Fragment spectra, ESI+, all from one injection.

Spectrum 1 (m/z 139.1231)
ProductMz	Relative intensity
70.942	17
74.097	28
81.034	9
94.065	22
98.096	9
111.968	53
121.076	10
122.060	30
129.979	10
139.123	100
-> Ion formula probably C8H15N2+. Observed at 4 s.

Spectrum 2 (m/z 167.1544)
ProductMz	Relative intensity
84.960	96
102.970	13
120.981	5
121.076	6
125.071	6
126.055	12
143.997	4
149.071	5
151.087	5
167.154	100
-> Ion formula probably C10H19N2+. The call may need more than this one scan. Much of the strong signal is not assigned to this ion. Observed at 4 s.

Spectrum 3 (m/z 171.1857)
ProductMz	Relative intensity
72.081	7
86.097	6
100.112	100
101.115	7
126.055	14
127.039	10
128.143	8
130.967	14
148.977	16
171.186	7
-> C10H23N2+; most likely C10H22N2 as [M+H]+. No structure assigned. This scan alone may not settle the call. Observed at 4 s.
Annotated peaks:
- 171.186 C10H23N2+ precursor
- 128.143 C8H18N+ loss of C2H5N
- 100.112 C6H14N+ loss of C4H9N
- 86.097 C5H12N+ loss of C5H11N
- 72.081 C4H10N+ loss of C6H13N

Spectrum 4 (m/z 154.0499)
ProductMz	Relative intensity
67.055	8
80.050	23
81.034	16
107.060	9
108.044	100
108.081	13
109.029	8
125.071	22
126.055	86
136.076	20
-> C7H8NO3+; most likely C7H7NO3 as [M+H]+. No structure assigned. Observed at 6 s.
Annotated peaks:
- 126.055 C6H8NO2+ loss of CO
- 109.029 C6H5O2+ loss of CH3NO
- 108.044 C6H6NO+ loss of CH2O2
- 81.034 C5H5O+ loss of C2H3NO2
- 80.050 C5H6N+ loss of C2H2O3
- 67.055 C5H7+ loss of C2HNO3

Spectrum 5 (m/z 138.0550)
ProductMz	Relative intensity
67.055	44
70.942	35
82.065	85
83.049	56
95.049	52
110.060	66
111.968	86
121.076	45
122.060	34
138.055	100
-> Ion formula C7H8NO2+; adduct and structure open. Observed at 6 s.
Annotated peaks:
- 138.055 C7H8NO2+ precursor
- 110.060 C6H8NO+ loss of CO
- 95.049 C6H7O+ loss of HNCO
- 83.049 C5H7O+ loss of C2HNO
- 82.065 C5H8N+ loss of C2O2
- 67.055 C5H7+ loss of C2HNO2

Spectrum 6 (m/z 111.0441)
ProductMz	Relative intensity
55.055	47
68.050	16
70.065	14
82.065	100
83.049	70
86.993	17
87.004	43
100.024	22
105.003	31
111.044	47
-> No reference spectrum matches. No formula scored well. Neutral losses: CO to 83.049. Low-mass fragments fit 83.049 C5H7O+. Observed at 6 s.

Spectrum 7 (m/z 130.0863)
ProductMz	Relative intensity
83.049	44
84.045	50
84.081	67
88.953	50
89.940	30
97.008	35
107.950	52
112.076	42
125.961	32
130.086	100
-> C6H12NO2+; most likely C6H11NO2 as [M+H]+. No structure assigned. Observed at 6 s.
Annotated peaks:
- 130.086 C6H12NO2+ precursor
- 112.076 C6H10NO+ loss of H2O
- 84.081 C5H10N+ loss of CH2O2
- 84.045 C4H6NO+ loss of C2H6O
- 83.049 C5H7O+ loss of CH5NO

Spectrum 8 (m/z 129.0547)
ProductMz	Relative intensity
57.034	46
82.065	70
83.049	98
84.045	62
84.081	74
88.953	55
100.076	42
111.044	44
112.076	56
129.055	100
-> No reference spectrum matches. No formula scored well. Neutral losses: H2O to 111.044, CH2O2 to 83.049. Low-mass fragments fit 111.044 C6H7O2+, 84.045 C4H6NO+, 83.049 C5H7O+. Observed at 7 s.

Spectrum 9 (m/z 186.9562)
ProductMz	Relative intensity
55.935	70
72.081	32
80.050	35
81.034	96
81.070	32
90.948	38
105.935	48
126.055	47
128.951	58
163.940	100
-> Likely inorganic or metal-containing ion. Observed at 9 s.

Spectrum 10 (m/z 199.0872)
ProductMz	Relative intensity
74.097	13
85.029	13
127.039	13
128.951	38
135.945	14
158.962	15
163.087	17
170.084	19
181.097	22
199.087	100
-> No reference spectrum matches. No formula scored well. Observed at 9 s.

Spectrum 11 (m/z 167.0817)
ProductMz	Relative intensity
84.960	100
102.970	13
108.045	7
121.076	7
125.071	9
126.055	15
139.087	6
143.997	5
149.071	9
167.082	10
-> C8H11N2O2+; most likely C8H10N2O2 as [M+H]+. No structure assigned. Much of the strong signal is not assigned to this ion. Observed at 9 s.

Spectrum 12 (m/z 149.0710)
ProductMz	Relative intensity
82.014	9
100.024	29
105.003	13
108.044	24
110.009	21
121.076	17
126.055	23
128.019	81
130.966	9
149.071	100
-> Ion formula C8H9N2O+; adduct and structure open. This scan alone may not settle the call. Observed at 10 s.

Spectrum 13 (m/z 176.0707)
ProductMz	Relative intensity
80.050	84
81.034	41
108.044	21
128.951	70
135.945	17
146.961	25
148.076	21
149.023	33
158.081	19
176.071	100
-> Ion formula C10H10NO2+; adduct and structure open. This scan alone may not settle the call. Observed at 10 s.

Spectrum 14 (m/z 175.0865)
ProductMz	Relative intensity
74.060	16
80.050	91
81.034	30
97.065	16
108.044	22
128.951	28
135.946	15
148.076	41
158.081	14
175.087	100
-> Ion formula probably C10H11N2O+. Observed at 11 s.
Annotated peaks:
- 175.087 C10H11N2O+ precursor
- 148.076 C9H10NO+ loss of HCN
- 108.044 C6H6NO+ loss of C4H5N
- 97.065 C6H9O+ loss of C4H2N2
- 81.034 C5H5O+ loss of C5H6N2
- 80.050 C5H6N+ loss of C5H5NO

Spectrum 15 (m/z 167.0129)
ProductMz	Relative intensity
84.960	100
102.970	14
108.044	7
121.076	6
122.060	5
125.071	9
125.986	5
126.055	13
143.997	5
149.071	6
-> Reads as calcium adduct ion (CaC5H7N2O2+). Observed at 11 s.

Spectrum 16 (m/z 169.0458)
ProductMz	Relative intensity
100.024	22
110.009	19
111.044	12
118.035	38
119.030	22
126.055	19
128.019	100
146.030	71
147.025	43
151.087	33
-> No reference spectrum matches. No formula scored well. Observed at 12 s.

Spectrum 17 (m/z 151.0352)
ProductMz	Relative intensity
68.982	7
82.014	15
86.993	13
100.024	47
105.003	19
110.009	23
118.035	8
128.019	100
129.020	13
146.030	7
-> Reads as magnesium adduct ion (MgC5H7N2O2+). Observed at 13 s.

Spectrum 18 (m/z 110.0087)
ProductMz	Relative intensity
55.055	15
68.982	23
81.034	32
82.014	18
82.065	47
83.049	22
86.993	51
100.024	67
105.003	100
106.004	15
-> Reads as magnesium adduct ion (MgC3H4NO2+). Observed at 13 s.

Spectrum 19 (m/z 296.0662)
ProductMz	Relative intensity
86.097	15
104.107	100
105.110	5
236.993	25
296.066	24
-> Likely Glycero-3-phosphocholine, C[N+](C)(C)CCOP(=O)([O-])OCC(O)CO (C8H20NO6P, [M+K]+). Likely class: Glycerophospholipids. Observed at 15 s.
Annotated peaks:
- 296.066 C8H20KNO6P+ precursor
- 236.993 C5H11KO6P+ from *CCOP(=O)([O-])OCC(O)CO
- 104.107 C5H14NO+ choline
- 86.097 C5H12N+
Candidates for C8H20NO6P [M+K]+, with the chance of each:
- Glycero-3-phosphocholine, C[N+](C)(C)CCOP(=O)([O-])OCC(O)CO 0.87
- not listed 0.13

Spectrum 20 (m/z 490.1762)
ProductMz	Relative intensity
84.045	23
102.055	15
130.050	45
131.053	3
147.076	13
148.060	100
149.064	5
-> Reads as magnesium adduct ion (MgC17H30N4O11+). Observed at 16 s.

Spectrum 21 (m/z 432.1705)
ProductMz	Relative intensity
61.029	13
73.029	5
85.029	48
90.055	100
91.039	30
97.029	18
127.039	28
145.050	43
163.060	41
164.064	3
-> Ion formula probably C15H30NO13+. Observed at 18 s.
Annotated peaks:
- 163.060 C6H11O5+
- 145.050 C6H9O4+
- 127.039 C6H7O3+
- 97.029 C5H5O2+
- 91.039 C3H7O3+
- 85.029 C4H5O2+
- 73.029 C3H5O2+
- 61.029 C2H5O2+

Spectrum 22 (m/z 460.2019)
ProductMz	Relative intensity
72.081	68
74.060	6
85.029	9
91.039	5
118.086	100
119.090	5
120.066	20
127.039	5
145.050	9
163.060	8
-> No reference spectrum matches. Ranked ion formulas (unconfirmed): C17H34NO13+ 0.39. Low-mass fragments fit 163.060 C6H11O5+, 145.050 C6H9O4+, 120.066 C4H10NO3+, 118.086 C5H12NO2+, 85.029 C4H5O2+, 74.060 C3H8NO+, 72.081 C4H10N+. Observed at 18 s.

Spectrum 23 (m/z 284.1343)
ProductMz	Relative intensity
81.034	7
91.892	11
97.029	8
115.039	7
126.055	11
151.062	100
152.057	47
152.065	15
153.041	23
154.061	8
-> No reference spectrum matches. No formula scored well. Low-mass fragments fit 154.061 C6H8N3O2+, 151.062 C6H7N4O+, 81.034 C5H5O+. Observed at 22 s.

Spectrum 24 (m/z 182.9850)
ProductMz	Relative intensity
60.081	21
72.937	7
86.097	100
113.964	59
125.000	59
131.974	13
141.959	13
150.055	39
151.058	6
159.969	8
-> Reads as iron adduct ion (FeC5H7N2O2+). This scan alone may not settle the call. Observed at 23 s.

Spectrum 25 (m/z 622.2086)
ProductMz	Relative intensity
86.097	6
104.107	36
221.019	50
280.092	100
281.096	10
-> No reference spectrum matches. No formula scored well. Low-mass fragments fit 104.107 C5H14NO+, 86.097 C5H12N+. Observed at 24 s.

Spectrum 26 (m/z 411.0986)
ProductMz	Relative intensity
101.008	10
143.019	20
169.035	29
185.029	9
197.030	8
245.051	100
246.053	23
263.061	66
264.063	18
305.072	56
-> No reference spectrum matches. Ranked ion formulas (unconfirmed): C19H20N2NaO5S+ 0.14. Observed at 24 s.

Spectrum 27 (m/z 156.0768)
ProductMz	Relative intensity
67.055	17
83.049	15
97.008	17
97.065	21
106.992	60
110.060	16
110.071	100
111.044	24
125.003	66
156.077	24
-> [M+H]+ of C6H9N3O2; best candidate, uncertain: histidine, NC(Cc1c[nH]cn1)C(=O)O. Observed at 24 s.

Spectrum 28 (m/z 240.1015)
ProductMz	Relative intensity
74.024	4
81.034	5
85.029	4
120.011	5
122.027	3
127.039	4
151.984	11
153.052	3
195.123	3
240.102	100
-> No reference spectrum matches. No formula scored well. Low-mass fragments fit 85.029 C4H5O2+, 81.034 C5H5O+, 74.024 C2H4NO2+. Observed at 29 s.

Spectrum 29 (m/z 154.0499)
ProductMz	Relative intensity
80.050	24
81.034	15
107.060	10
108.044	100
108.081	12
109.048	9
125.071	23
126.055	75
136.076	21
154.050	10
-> C7H8NO3+; most likely C7H7NO3 as [M+H]+. No structure assigned. Observed at 29 s.
Annotated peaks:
- 154.050 C7H8NO3+ precursor
- 126.055 C6H8NO2+ loss of CO
- 108.044 C6H6NO+ loss of CH2O2
- 81.034 C5H5O+ loss of C2H3NO2
- 80.050 C5H6N+ loss of C2H2O3

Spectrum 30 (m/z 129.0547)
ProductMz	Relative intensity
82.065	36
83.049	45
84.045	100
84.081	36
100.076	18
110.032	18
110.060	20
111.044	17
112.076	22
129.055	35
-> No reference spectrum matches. No formula scored well. Neutral losses: H2O to 111.044, CH2O2 to 83.049. Low-mass fragments fit 111.044 C6H7O2+, 84.045 C4H6NO+, 83.049 C5H7O+. Observed at 30 s.

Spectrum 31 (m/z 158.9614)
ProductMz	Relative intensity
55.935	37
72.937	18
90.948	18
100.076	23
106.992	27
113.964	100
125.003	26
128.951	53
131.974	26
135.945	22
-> Likely inorganic or metal-containing ion. Observed at 30 s.

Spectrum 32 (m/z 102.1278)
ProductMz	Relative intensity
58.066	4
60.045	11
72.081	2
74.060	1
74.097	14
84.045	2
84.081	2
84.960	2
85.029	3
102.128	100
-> C6H16N+; most likely C6H15N as [M+H]+. No structure assigned. Observed at 32 s.

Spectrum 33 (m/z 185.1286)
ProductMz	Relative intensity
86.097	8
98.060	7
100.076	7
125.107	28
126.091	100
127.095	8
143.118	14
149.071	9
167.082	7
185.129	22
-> C9H17N2O2+; most likely C9H16N2O2 as [M+H]+. No structure assigned. Observed at 37 s.
Annotated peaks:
- 185.129 C9H17N2O2+ precursor
- 143.118 C7H15N2O+ loss of C2H2O
- 126.091 C7H12NO+ loss of C2H5NO
- 125.107 C7H13N2+ loss of C2H4O2
- 100.076 C5H10NO+ loss of C4H7NO
- 98.060 C5H8NO+ loss of C4H9NO
- 86.097 C5H12N+ loss of C4H5NO2
Candidates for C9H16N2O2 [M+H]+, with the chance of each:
- N-[3-(2-oxopyrrolidin-1-yl)propyl]acetamide, CC(=O)NCCCN1CCCC1=O 0.44
- not listed 0.56

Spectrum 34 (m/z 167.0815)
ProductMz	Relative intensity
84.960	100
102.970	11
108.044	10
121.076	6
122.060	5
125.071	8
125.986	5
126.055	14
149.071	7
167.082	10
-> C8H11N2O2+; most likely C8H10N2O2 as [M+H]+. No structure assigned. Much of the strong signal is not assigned to this ion. Observed at 37 s.

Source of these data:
Species: Homo sapiens
MS platform: Q Exactive
Material: human milk
